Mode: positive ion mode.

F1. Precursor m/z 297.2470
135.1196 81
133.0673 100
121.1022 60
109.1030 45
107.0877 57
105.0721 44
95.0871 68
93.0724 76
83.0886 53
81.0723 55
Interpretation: Fragments with one fitting formula: 121.1022 C9H13+, 109.1030 C8H13+, 95.0871 C7H11+. Retention 5.5 min.

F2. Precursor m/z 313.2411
295.2300 14 C18H31O3+ (H2O lost)
277.2207 11
179.1452 13 C12H19O+
149.0615 100 C9H9O2+
147.1189 9 C11H15+
133.1032 9 C10H13+
107.0861 9 C8H11+
105.0350 42 C7H5O+
95.0872 7 C7H11+
81.0721 8
Interpretation: Composition C18H33O4+; not identified further. A better scan would help confirm this. Confidence 0.95. Retention 5.9 min.

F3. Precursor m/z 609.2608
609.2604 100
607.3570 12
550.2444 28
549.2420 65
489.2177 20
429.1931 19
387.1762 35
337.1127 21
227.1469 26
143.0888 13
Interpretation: Neutral losses: C2H4O2 to 549.2420, C6H12O6 to 429.1931. Retention 5.3 min.

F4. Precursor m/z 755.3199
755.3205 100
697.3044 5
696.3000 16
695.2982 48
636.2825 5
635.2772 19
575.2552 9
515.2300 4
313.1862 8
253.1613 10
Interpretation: Neutral losses: C2H4O2 to 695.2982, C6H12O6 to 575.2552. Tentative formulas, best first: C30H51N4O18+ (score 0.10, explains 97%). Retention 5.5 min.

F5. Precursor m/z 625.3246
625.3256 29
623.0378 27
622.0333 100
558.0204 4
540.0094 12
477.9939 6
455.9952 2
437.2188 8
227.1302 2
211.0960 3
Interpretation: Ion formula probably C30H50NaO12+. A better scan would help confirm this. Some main peaks are unassigned, so the spectrum may be mixed. Retention 5.8 min.

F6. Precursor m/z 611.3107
611.3114 100 C29H48NaO12+ precursor
609.3334 8
438.2253 4
437.2206 10
424.2100 5
423.2052 17 C22H31O8+
365.1442 3
337.1058 5
211.0960 7
197.0789 3
Interpretation: Ion formula probably C29H48NaO12+. Retention 5.7 min.

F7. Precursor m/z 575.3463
387.2407 17 C20H35O7+
365.1389 29
338.1113 16
337.1081 100
261.1131 60 C15H17O4+
245.1404 18 C12H21O5+
227.1298 35 C12H19O4+
189.1152 21
171.1037 18 C9H15O3+
125.0974 27 C8H13O+
Interpretation: Ion formula probably C29H51O11+. A better scan would help confirm this. Confidence 0.69. Retention 5.8 min.

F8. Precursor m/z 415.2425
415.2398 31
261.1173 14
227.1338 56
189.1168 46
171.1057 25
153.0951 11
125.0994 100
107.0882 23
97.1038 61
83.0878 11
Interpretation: Ion formula probably C23H36NaO5+. Another ion of the same compound would help confirm this. Some main peaks are unassigned, so the spectrum may be mixed. Retention 4.9 min.

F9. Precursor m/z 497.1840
497.1843 100 C25H30NaO9+ precursor
382.1025 5
381.0986 26 C19H18NaO7+
305.1054 1 C16H17O6+
278.0772 2
277.0707 13
261.1134 7 C15H17O4+
234.0844 4
233.0808 29
129.0549 5 C6H9O3+
Interpretation: Ion C25H30NaO9+, likely [M+Na]+ of C25H30O9; structure open. A better scan would help confirm this. Confidence 0.85. Retention 5.7 min.

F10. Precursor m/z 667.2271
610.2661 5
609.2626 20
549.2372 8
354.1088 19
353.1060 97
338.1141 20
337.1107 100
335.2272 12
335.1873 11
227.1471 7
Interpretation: Tentative formulas, best first: C35H36N2NaO10+ (score 0.10, explains 87%). Retention 5.3 min.

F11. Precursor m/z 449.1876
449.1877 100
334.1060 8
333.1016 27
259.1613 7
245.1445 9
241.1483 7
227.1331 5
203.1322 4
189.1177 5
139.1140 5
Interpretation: No annotation. Retention 5.1 min.

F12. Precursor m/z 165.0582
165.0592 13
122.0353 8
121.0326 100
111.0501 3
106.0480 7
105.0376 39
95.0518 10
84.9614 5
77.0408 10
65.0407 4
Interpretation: Neutral losses: C2H4O2 to 105.0376. Tentative formulas, best first: C6H13O3S+ (score 0.28, explains 54%). Retention 5.1 min.

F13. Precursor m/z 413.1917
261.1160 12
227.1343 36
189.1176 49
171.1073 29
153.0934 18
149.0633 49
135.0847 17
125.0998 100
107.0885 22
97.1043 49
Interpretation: Not annotated. Retention 4.8 min.

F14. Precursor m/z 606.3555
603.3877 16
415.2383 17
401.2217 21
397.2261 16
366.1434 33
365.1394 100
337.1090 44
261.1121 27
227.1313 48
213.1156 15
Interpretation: Ion formula probably C29H52NO12+. A better scan would help confirm this. Retention 5.7 min.

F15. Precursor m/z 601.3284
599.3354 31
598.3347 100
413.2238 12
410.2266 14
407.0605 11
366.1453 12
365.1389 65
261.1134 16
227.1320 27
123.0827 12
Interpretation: Ion formula probably C30H49O12+. A better scan would help confirm this. Some main peaks are unassigned, so the spectrum may be mixed. Retention 5.7 min.

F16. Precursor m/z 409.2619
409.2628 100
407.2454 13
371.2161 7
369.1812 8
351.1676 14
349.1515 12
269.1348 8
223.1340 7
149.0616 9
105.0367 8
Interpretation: Ion formula probably C23H37O6+. A better scan would help confirm this. Retention 5.5 min.

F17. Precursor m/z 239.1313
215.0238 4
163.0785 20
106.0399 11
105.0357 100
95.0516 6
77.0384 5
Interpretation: Tentative formulas, best first: C10H23O4S+ (score 0.14, explains 82%). Retention 5.6 min.

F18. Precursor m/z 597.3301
597.3307 100 C29H50NaO11+ precursor
595.3515 18
438.2244 3
437.2193 8 C21H34NaO8+
410.2282 6
409.2243 19
407.0616 4
227.1300 8 C12H19O4+
211.0972 4 C11H15O4+
125.0978 4 C8H13O+
Interpretation: Ion formula probably C29H50NaO11+. Retention 5.7 min.

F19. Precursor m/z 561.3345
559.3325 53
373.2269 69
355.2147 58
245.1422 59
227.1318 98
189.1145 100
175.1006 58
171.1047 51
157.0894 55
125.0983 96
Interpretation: Ion formula probably C28H49O11+. A better scan would help confirm this. Some main peaks are unassigned, so the spectrum may be mixed. Retention 5.5 min.

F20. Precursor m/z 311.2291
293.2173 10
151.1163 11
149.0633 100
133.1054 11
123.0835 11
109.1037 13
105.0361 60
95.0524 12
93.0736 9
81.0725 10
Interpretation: Unknown. Retention 4.9 min.

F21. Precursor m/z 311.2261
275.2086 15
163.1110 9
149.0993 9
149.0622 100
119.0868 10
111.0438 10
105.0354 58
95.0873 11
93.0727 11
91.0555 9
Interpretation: Fragments with one fitting formula: 95.0873 C7H11+. Retention 5.5 min.

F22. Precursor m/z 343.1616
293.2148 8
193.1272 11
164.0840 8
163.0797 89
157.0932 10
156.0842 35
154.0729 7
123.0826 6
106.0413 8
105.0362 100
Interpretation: Ion formula probably C20H24ClN2O+. A better scan would help confirm this. Some main peaks are unassigned, so the spectrum may be mixed. Retention 4.9 min.

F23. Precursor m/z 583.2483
583.2488 100
580.3701 8
524.2308 20
523.2257 75 C32H31N2O5+ (CH4N2O lost)
464.2060 11
463.2047 45 C30H27N2O3+
403.1805 18
343.1588 13
201.1317 26
143.0891 21
Interpretation: Ion formula probably C33H35N4O6+. A better scan would help confirm this. Confidence 0.76. Retention 5.1 min.
Ranked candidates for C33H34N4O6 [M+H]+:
- 0.05 C=CC1=C(C)C(=O)NC1=Cc1[nH]c(Cc2[nH]c3c(c2CCC(=O)O)C(C)C2=C(C=C)C(=O)NC2=C3)c(CCC(=O)O)c1C
- 0.05 C=Cc1c(C=C2NC(=O)C(CCC(=O)O)=C2C)[nH]c(C=c2[nH]c(=CC3=NC(=O)C(CCC(=O)O)=C3C)c(C)c2C=C)c1C
- 0.03 C=CC1=C(C)C(=Cc2[nH]c(C=C3NC(=O)C(CCC(=O)O)=C3C)c(C)c2C=C)N=C1C=C1NC(=O)C(CCC(=O)O)=C1C
- 0.87 something else

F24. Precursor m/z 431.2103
151.0789 4
149.0642 4
136.0850 4
135.0825 77 C9H11O+
133.0669 25 C9H9O+
129.0560 9 C6H9O3+
120.0902 8
119.0871 100 C9H11+
107.0865 25 C8H11+
91.0559 5 C7H7+
Interpretation: Ion formula probably C24H31O7+. Confidence 0.66. Retention 5.8 min.

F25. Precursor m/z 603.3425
585.3321 15 C30H49O11+ (H2O lost)
415.2368 57 C21H35O8+
397.2255 54 C21H33O7+
365.1411 15 C15H25O10+
228.1330 14
227.1305 100 C12H19O4+
189.1143 52 C9H17O4+
171.1039 21 C9H15O3+
153.0928 14 C9H13O2+
125.0975 30 C8H13O+
Interpretation: Ion formula probably C30H51O12+. Retention 5.8 min.

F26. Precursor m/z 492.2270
490.2871 15
489.2866 16
381.1018 17
277.0714 39 C14H13O6+
249.1174 20
233.0830 20 C13H13O4+
163.0781 100
149.0611 98 C9H9O2+
149.0260 28
105.0349 31 C7H5O+
Interpretation: Ion formula probably C25H34NO9+. Another ion of the same compound would help confirm this. Confidence 0.86. Retention 5.7 min.

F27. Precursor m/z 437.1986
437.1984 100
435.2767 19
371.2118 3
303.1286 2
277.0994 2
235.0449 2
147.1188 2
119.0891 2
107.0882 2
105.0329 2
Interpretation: Ion formula probably C24H30NaO6+. A better scan would help confirm this. Retention 5.8 min.

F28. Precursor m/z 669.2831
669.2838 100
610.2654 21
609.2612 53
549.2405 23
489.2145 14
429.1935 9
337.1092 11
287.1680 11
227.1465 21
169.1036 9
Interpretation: Neutral losses: C2H4O2 to 609.2612, C6H12O6 to 489.2145. Retention 5.3 min.

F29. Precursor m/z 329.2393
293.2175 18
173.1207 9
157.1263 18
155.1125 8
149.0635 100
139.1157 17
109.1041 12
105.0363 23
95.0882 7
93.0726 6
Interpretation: Neutral losses: 2 H2O to 293.2175. Retention 5.0 min.

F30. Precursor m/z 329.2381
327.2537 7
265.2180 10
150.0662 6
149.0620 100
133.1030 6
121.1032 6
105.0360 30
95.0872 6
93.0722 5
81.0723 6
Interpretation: Fragments with one fitting formula: 121.1032 C9H13+, 95.0872 C7H11+. Retention 5.6 min.

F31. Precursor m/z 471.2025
471.2019 100 C24H32NaO8+ precursor
319.1156 35
301.1047 73
283.0928 12 C15H16NaO4+
281.0985 9 C12H18NaO6+
263.0876 92 C12H16NaO5+
261.1157 52 C15H17O4+
245.0760 62 C12H14NaO4+
233.0843 14
227.0665 23 C12H12NaO3+
Interpretation: Ion C24H32NaO8+, likely [M+Na]+ of C24H32O8; structure open. A better scan would help confirm this. Confidence 0.71. Retention 4.9 min.

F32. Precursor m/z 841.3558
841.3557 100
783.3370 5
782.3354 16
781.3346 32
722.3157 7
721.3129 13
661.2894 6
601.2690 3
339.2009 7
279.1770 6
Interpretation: Neutral losses: C2H4O2 to 781.3346, C6H12O6 to 661.2894. Retention 5.7 min.

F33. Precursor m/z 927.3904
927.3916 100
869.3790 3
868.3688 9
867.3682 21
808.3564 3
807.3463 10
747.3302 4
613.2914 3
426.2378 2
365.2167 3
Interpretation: Neutral losses: C2H4O2 to 867.3682, C6H12O6 to 747.3302. Retention 5.9 min.

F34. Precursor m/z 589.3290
571.3185 22 C29H47O11+ (H2O lost)
415.2379 22 C21H35O8+
401.2211 54 C20H33O8+
397.2277 25
383.2107 39 C20H31O7+
227.1307 100 C12H19O4+
213.1152 41
189.1152 44
171.1040 23
125.0983 36
Interpretation: Ion formula probably C29H49O12+. Another ion of the same compound would help confirm this. Confidence 0.78. Retention 5.7 min.

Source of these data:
Organism or sample type: Homo sapiens
MS platform: maXis
Preparation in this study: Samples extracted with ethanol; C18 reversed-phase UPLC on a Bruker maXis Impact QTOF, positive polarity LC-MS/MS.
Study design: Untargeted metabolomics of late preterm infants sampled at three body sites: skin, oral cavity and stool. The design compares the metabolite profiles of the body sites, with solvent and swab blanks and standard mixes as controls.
Clinical group: healthy late preterm infant
Material: oral cavity swab
Method: C18 RP-UPLC maXis Impact positive mode
Repository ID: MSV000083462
